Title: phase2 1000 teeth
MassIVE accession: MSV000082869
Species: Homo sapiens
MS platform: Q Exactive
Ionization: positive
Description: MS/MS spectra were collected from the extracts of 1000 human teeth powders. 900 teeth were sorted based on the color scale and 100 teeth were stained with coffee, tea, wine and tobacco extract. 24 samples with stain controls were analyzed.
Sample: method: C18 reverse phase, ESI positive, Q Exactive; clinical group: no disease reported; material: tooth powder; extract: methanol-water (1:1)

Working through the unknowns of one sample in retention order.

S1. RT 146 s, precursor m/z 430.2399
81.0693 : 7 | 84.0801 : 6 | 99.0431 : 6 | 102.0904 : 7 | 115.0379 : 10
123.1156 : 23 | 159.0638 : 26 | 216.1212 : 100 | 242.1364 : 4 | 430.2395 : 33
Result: Likely COC(=O)CCC(=O)OCCN1C(C)(C)CC(OC(=O)CCC(=O)OC)CC1(C)C (C21H35NO8, [M+H]+). Likely class: Carboxylic acids and derivatives.
Possible structures for C21H35NO8 [M+H]+ (probability): COC(=O)CCC(=O)OCCN1C(C)(C)CC(OC(=O)CCC(=O)OC)CC1(C)C 0.78; not listed 0.22
Annotated peaks: 430.2395 C21H36NO8+ (precursor); 242.1364 C12H20NO4+ loss of C9H16O4; 216.1212 C10H18NO4+; 159.0638 C7H11O4+ (piece *CCOC(=O)CCC(=O)OC); 123.1156 C9H15+; 115.0379 C5H7O3+ (piece *C(=O)CCC(=O)OC); 102.0904 C5H12NO+; 99.0431 C5H7O2+; 84.0801 C5H10N+ tetrahydropyridinium (piperidine type); 81.0693 C6H9+

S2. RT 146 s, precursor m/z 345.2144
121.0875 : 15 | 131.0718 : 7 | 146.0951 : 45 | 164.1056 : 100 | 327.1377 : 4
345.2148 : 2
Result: Tentative composition C20H29N2O3+.
Annotated peaks: 345.2148 C20H29N2O3+ (precursor); 164.1056 C10H14NO+ loss of C10H15NO2; 146.0951 C10H12N+ loss of C10H17NO3; 121.0875 C8H11N+•

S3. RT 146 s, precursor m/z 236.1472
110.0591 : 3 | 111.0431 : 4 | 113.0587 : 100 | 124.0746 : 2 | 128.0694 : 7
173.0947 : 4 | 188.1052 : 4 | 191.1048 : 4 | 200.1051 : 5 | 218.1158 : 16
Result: Tentative composition C10H22NO5+.
Possible structures for C10H18O5 [M+NH4]+ (probability): 2-[2-(2-hydroxyethoxy)ethoxy]ethyl 2-methylprop-2-enoate, C=C(C)C(=O)OCCOCCOCCO 0.11; not listed 0.89
Annotated peaks: 128.0694 C6H10NO2+ loss of C4H12O3; 113.0587 C6H9O2+ loss of C4H13NO3

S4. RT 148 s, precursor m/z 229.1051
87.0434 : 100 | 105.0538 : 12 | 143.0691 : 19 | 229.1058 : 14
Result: Likely formula C11H16O5 ([M+H]+, ion C11H17O5+). A better scan would help confirm this.
Annotated peaks: 229.1058 C11H17O5+ (precursor); 143.0691 C7H11O3+ loss of C4H6O2; 105.0538 C4H9O3+ loss of C7H8O2; 87.0434 C4H7O2+ loss of C7H10O3

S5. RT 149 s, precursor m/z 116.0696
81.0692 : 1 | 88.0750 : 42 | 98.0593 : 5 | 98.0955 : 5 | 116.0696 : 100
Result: Likely formula C5H9NO2 ([M+H]+, ion C5H10NO2+).
Annotated peaks: 116.0696 C5H10NO2+ (precursor); 98.0593 C5H8NO+ loss of H2O; 88.0750 C4H10NO+ loss of CO

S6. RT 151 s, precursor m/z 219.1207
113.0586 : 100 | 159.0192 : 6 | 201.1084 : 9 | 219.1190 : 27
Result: Likely formula C10H18O5 ([M+H]+, ion C10H19O5+).
Possible structures for C10H18O5 [M+H]+ (probability): 2-[2-(2-hydroxyethoxy)ethoxy]ethyl 2-methylprop-2-enoate, C=C(C)C(=O)OCCOCCOCCO 0.18; not listed 0.82
Annotated peaks: 219.1190 C10H19O5+ (precursor); 113.0586 C6H9O2+ loss of C4H10O3

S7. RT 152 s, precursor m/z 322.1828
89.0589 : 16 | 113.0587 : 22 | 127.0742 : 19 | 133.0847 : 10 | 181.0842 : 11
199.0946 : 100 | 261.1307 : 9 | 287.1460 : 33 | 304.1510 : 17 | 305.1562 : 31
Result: Likely formula C14H24O7 ([M+NH4]+, ion C14H28NO7+).

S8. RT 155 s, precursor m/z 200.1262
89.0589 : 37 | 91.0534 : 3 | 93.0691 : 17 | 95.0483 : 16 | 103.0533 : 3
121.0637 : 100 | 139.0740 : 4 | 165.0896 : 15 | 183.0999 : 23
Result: Tentatively 2-(2-phenoxyethoxy)ethanol, OCCOCCOc1ccccc1 (C10H14O3, [M+NH4]+).
Possible structures for C10H14O3 [M+NH4]+ (probability): 2-(2-phenoxyethoxy)ethanol, OCCOCCOc1ccccc1 0.66; not listed 0.34
Annotated peaks: 183.0999 C10H15O3+ loss of NH3; 165.0896 C10H13O2+ loss of H2O + NH3; 121.0637 C8H9O+ loss of C2H9NO2; 95.0483 C6H7O+ loss of C4H11NO2; 93.0691 C7H9+ loss of C3H9NO3; 89.0589 C4H9O2+ loss of C6H9NO

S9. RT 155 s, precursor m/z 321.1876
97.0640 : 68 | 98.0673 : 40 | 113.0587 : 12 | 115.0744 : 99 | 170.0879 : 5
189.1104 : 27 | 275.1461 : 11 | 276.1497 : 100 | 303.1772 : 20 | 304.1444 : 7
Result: Tentative composition C15H29O7+.
Possible structures for C15H28O7 [M+H]+ (probability): 1,3-bis[(2,2-dimethyl-1,3-dioxan-5-yl)oxy]propan-2-ol, CC1(C)OCC(OCC(O)COC2COC(C)(C)OC2)CO1 0.18; C=CCOCC(O)COCC(O)COCC(O)COCC=C 0.09; 1,3-bis[(2,2-dimethyl-1,3-dioxolan-4-yl)methoxy]propan-2-ol, CC1(C)OCC(COCC(O)COCC2COC(C)(C)O2)O1 0.06; 2,3-bis(2-hydroxy-3-prop-2-enoxypropoxy)propan-1-ol, C=CCOCC(O)COCC(CO)OCC(O)COCC=C 0.04; C=CCOCC(CO)OCC(CO)OC(CO)COCC=C 0.03; not listed 0.60
Annotated peaks: 303.1772 C15H27O6+ loss of H2O; 275.1461 C13H23O6+ loss of C2H6O; 189.1104 C9H17O4+ loss of C6H12O3; 115.0744 C6H11O2+; 113.0587 C6H9O2+; 97.0640 C6H9O+

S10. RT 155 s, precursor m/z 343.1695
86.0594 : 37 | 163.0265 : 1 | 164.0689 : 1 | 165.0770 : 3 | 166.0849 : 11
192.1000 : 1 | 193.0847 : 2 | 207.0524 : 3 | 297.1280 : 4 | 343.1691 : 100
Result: Tentative composition C15H28NaO7+. Another ion of the same compound would help confirm this.

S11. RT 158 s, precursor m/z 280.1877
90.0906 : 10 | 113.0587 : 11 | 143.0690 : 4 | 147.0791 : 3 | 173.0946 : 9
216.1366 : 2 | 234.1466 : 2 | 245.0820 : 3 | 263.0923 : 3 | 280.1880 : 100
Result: Tentative composition C16H26NO3+.
Annotated peaks: 280.1880 C16H26NO3+ (precursor); 234.1466 C14H20NO2+ loss of C2H6O; 216.1366 C14H18NO+ loss of C2H8O2; 147.0791 C10H11O+ loss of C6H15NO2; 143.0690 C7H11O3+ loss of C9H15N; 113.0587 C6H9O2+ loss of C10H17NO; 90.0906 C4H12NO+ loss of C12H14O2

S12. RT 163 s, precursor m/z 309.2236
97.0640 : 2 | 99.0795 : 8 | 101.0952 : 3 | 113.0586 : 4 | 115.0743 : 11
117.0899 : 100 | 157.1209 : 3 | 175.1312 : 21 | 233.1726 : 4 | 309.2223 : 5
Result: Tentatively PPG (5), CC(O)COC(C)COC(C)COC(C)COC(C)CO or a related isomer (C15H32O6, [M+H]+). Likely class: Organooxygen compounds.
Possible structures for C15H32O6 [M+H]+ (probability): PPG (5), CC(O)COC(C)COC(C)COC(C)COC(C)CO 0.20; OCCCOCCCOCCCOCCCOCCCO 0.10; CC(O)COCC(C)OC(C)COCC(C)OC(C)CO 0.08; CC(O)COC(C)COCC(C)OCC(C)OCC(C)O 0.05; CC(O)COCC(C)OCC(C)OCC(C)OCC(C)O (in silico) 0.03; not listed 0.54
Annotated peaks: 309.2223 C15H33O6+ (precursor); 175.1312 C9H19O3+ loss of C6H14O3; 117.0899 C6H13O2+ loss of C9H20O4; 115.0743 C6H11O2+ loss of C9H22O4; 99.0795 C6H11O+

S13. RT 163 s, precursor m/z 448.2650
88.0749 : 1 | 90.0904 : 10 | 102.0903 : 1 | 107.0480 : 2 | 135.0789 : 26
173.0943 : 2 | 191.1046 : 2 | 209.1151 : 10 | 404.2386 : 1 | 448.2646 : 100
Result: Tentative composition C25H38NO6+. Likely class: Benzene and substituted derivatives.
Possible structures for C25H38NO6 [M]+ (probability): CC(C)(c1ccc(OCC(O)CO)cc1)c1ccc(OCC(O)C[N+](C)(C)CCO)cc1 (in silico) 0.17; not listed 0.83
Annotated peaks: 448.2646 C25H38NO6+ (precursor); 209.1151 C12H17O3+; 191.1046 C12H15O2+; 173.0943 C12H13O+; 135.0789 C9H11O+; 107.0480 C7H7O+; 90.0904 C4H12NO+

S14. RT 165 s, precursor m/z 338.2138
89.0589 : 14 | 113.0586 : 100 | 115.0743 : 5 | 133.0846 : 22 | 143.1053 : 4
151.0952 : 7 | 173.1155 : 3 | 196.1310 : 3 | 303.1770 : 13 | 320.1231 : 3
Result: Likely formula C15H28O7 ([M+NH4]+, ion C15H32NO7+).
Annotated peaks: 303.1770 C15H27O6+ loss of H2O + NH3; 151.0952 C6H15O4+ loss of C9H17NO3; 133.0846 C6H13O3+; 115.0743 C6H11O2+; 113.0586 C6H9O2+; 89.0589 C4H9O2+

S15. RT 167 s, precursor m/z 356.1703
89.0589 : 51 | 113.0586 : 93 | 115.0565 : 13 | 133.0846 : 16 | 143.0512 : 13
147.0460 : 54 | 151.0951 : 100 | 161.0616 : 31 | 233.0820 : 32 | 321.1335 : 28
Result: Losses from the precursor: H2O + NH3 to 321.1335. Candidate ion formulas, none certain: C14H30NO7S+, score 0.61. Under C14H30NO7S+: assigned ions: 321.1335 C14H25O6S+, 161.0616 C7H13O2S+, 151.0951 C6H15O4+, 147.0460 C6H11O2S+, 143.0512 C7H11OS+, 133.0846 C6H13O3+, 115.0565 C6H11S+, 113.0586 C6H9O2+, 89.0589 C4H9O2+.
